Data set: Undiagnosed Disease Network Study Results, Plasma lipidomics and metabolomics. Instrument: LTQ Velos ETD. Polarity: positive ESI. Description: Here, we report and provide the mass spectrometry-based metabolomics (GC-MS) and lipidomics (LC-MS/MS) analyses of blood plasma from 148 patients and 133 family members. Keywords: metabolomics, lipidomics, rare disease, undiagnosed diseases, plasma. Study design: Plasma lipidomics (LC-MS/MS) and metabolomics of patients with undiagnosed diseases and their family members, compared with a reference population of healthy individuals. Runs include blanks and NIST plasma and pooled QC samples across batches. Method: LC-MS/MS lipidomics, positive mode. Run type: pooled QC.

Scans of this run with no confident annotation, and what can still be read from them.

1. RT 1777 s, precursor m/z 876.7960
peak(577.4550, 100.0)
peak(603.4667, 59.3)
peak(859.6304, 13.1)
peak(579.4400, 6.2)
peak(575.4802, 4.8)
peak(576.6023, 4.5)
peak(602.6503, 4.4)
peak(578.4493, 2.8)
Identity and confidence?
Ion formula C55H106NO6+; adduct and structure open. This scan alone may not settle the call. Some main peaks are unassigned, so the spectrum may be mixed.

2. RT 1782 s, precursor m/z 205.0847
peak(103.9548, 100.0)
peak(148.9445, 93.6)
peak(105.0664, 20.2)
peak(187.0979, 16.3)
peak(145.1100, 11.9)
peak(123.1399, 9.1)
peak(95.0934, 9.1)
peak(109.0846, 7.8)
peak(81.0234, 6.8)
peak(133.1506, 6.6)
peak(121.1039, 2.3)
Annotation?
Ion formula C12H13O3+; adduct and structure open. This scan alone may not settle the call. Some main peaks are unassigned, so the spectrum may be mixed.

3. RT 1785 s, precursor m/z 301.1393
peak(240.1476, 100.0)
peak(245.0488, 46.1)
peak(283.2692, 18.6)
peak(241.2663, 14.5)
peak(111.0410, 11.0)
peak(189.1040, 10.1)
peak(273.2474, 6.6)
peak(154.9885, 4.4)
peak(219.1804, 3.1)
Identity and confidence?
Ion C16H22NaO4+, likely [M+Na]+ of C16H22O4; structure open.
Peak assignments: 240.1476 C15H21NaO+•; 111.0410 C4H8NaO2+ loss of C12H14O2
Possible structures for C16H22O4 [M+Na]+ (probability): 0.18 Dibutyl phthalate, CCCCOC(=O)c1ccccc1C(=O)OCCCC; 0.82 not listed

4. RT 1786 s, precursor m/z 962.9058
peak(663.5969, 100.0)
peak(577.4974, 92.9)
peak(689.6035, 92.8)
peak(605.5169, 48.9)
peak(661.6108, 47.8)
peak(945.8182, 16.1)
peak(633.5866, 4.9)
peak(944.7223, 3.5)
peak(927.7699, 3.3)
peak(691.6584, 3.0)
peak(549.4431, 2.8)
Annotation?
Ion formula probably C61H120NO6+. This scan alone may not settle the call. Some main peaks are unassigned, so the spectrum may be mixed.

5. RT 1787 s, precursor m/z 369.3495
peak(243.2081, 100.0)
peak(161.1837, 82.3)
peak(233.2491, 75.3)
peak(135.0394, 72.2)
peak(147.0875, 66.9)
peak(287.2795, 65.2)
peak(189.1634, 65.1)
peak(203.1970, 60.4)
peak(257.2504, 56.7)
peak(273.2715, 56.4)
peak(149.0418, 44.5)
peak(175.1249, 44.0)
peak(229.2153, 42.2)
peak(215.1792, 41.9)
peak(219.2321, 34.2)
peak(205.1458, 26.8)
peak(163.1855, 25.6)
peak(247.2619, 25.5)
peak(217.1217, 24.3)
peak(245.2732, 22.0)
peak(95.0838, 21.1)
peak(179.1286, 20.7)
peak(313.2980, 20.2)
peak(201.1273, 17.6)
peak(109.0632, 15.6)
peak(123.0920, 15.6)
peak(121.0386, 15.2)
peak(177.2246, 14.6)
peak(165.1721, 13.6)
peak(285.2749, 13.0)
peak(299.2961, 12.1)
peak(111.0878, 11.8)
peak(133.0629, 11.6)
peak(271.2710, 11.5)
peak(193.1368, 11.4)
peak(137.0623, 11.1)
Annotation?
Ion formula probably C27H45+. This scan alone may not settle the call. Some main peaks are unassigned, so the spectrum may be mixed.

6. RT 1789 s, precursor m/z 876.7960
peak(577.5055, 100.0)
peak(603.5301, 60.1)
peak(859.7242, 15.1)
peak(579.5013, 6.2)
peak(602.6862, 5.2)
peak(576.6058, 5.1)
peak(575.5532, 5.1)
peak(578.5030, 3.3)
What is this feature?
Ion formula C55H106NO6+; adduct and structure open. Likely class: Glycerolipids. This scan alone may not settle the call.
Peak assignments: 603.5301 C39H71O4+; 577.5055 C36H67NO4+•; 576.6058 C39H78NO+

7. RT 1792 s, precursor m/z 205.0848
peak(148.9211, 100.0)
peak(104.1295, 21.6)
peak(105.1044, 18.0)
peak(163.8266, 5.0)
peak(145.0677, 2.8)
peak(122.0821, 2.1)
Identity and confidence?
Ion formula probably C12H13O3+. This scan alone may not settle the call. Some main peaks are unassigned, so the spectrum may be mixed.

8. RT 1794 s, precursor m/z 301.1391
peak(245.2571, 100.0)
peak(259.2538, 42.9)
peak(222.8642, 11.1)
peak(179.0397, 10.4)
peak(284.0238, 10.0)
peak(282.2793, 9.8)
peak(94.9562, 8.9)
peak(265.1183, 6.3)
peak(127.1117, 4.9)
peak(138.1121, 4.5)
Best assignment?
Ion formula probably C16H22NaO4+. This scan alone may not settle the call.

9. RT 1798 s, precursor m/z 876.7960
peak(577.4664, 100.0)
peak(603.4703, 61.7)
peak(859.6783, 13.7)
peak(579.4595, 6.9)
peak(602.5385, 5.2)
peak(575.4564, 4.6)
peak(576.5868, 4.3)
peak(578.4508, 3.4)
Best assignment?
Ion formula probably C55H106NO6+. This scan alone may not settle the call.
Peak assignments: 579.4595 C35H63O6+; 577.4664 C35H63NO5+•

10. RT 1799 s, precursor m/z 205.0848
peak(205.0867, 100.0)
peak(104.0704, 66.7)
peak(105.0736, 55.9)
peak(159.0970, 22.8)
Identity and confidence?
Ion formula probably C12H13O3+. This scan alone may not settle the call.

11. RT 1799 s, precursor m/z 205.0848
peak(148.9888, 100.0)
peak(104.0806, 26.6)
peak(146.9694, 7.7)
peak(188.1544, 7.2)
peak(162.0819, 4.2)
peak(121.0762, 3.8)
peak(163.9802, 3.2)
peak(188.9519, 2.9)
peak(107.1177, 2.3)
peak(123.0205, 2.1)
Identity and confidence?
Ion formula probably C12H13O3+. This scan alone may not settle the call. Some main peaks are unassigned, so the spectrum may be mixed.

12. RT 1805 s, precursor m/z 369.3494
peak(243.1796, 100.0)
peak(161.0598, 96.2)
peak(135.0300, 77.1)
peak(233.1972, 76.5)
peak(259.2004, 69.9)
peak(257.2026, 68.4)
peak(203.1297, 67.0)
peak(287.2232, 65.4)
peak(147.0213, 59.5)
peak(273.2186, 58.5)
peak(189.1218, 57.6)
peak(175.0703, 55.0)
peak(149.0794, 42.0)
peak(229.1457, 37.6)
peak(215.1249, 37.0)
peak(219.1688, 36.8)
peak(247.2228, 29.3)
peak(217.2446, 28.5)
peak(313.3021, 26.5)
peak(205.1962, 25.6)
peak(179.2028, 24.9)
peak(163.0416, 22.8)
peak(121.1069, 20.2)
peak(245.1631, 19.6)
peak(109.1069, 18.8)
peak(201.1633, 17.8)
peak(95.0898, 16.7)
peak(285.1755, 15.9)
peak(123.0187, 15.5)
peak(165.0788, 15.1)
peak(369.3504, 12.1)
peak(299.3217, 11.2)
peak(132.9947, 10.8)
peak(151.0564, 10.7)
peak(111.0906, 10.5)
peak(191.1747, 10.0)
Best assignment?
Ion formula C27H45+; adduct and structure open. This scan alone may not settle the call. Some main peaks are unassigned, so the spectrum may be mixed.

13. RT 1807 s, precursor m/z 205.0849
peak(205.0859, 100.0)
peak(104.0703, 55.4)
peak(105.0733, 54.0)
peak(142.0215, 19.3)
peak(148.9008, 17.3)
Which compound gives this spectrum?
Ion formula probably C12H13O3+. This scan alone may not settle the call.

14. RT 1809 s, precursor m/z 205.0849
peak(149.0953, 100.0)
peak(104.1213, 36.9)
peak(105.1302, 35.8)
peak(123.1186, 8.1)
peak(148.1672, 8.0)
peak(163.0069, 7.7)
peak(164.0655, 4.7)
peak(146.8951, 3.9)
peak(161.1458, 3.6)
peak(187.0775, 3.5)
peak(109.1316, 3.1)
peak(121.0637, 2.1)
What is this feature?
Ion formula probably C12H13O3+.
Peak assignments: 149.0953 C10H13O+ loss of C2O2
Possible structures for C12H12O3 [M+H]+ (probability): 0.18 3-methyl-5-propyl-1-benzofuran-4,7-dione, CCCC1=CC(=O)c2occ(C)c2C1=O; 0.17 4-ethyl-7-methoxycoumarin, CCc1cc(=O)oc2cc(OC)ccc12; 0.04 Cc1c2c(c(C=O)c3c1CCO3)OCC2; 0.61 not listed

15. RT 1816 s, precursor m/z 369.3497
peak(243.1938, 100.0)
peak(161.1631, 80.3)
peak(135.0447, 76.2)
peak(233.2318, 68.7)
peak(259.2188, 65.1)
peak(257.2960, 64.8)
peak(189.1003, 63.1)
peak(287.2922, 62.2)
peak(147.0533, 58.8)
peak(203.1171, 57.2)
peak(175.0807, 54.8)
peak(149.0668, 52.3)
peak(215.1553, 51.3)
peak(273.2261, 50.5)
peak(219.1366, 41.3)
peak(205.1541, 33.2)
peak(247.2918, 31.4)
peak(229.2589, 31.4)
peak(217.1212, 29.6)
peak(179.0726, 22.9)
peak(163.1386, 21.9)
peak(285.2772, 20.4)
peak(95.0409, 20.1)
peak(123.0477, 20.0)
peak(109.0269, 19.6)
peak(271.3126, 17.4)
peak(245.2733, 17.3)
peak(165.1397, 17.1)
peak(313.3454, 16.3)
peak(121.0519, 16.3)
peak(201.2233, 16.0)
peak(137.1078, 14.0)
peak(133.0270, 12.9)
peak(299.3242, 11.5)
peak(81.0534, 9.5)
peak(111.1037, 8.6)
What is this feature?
Ion formula C27H45+; adduct and structure open. This scan alone may not settle the call. Some main peaks are unassigned, so the spectrum may be mixed.
